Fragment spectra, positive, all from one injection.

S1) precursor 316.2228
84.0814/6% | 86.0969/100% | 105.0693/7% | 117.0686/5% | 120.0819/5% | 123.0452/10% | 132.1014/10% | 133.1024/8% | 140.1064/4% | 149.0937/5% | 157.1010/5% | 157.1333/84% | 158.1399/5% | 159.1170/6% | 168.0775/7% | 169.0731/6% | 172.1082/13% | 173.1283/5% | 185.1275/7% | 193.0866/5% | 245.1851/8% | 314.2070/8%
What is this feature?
Ion C15H30N3O4+, likely [M+H]+ of C15H29N3O4; structure open. This scan alone may not settle the call. Estimated probability 0.90. RT 197 s.
Peak formulas, by exact mass: 245.1851: C12H25N2O3+ (loss of C3H5NO) | 185.1275: C9H17N2O2+ (loss of C6H13NO2) | 173.1283: C8H17N2O2+ (loss of C7H13NO2) | 172.1082: C7H14N3O2+ (loss of C8H16O2) | 159.1170: C12H15+ (loss of C3H15N3O4) | 157.1333: C8H17N2O+ (loss of C7H13NO3) | 157.1010: C12H13+ (loss of C3H17N3O4) | 140.1064: C8H14NO+ (loss of C7H16N2O3) | 132.1014: C6H14NO2+ (loss of C9H16N2O2) | 123.0452: C7H7O2+ (loss of C8H23N3O2) | 120.0819: C8H10N+ (loss of C7H20N2O4) | 117.0686: C9H9+ (loss of C6H21N3O4) | 105.0693: C8H9+ | 86.0969: C5H12N+ | 84.0814: C5H10N+

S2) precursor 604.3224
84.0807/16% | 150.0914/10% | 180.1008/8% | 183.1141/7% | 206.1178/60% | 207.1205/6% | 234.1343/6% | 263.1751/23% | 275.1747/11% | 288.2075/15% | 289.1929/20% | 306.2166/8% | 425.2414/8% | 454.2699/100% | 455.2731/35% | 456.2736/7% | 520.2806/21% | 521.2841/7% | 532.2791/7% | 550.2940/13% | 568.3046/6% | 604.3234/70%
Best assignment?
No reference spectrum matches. Candidate ion formulas, none certain: C29H51NO10P+ 0.49; C36H46NO7+ 0.37. Mass differences fit 3 H2O to 550.2940. By mass alone: 84.0807 C5H10N+. Possible markers: 84.0807 (lysine or pipecolate immonium). RT 197 s.

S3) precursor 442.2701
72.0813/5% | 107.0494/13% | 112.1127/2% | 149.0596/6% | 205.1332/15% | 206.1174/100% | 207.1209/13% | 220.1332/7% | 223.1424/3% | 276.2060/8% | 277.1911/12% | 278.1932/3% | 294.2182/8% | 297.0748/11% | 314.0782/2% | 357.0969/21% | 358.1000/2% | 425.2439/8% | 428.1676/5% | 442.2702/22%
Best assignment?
Best ion formula, uncertain: C25H36N3O4+. Estimated probability 0.67. RT 198 s.
Possible structures for C25H35N3O4 [M+H]+ (probability): 12% NCCCCN(CCCNC(=O)CCc1ccc(O)cc1)C(=O)CCc1ccc(O)cc1 (in silico) | 3% O=C(CCc1ccc(O)cc1)NCCCCNCCCNC(=O)CCc1ccc(O)cc1 (in silico) | 85% none of these
Peak formulas, by exact mass: 442.2702: C25H36N3O4+ (precursor) | 425.2439: C25H33N2O4+ (loss of NH3) | 276.2060: C16H26N3O+ (loss of C9H10O3) | 220.1332: C13H18NO2+ | 206.1174: C12H16NO2+ | 205.1332: C12H17N2O+ | 149.0596: C9H9O2+ | 107.0494: C7H7O+ | 72.0813: C4H10N+

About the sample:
Organism: Mus musculus
MS platform: maXis
Preparation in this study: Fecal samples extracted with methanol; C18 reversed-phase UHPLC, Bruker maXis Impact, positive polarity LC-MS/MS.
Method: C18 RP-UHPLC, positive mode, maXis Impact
Extract: methanol
Material: feces
Data set: SEED Mouse Fecal
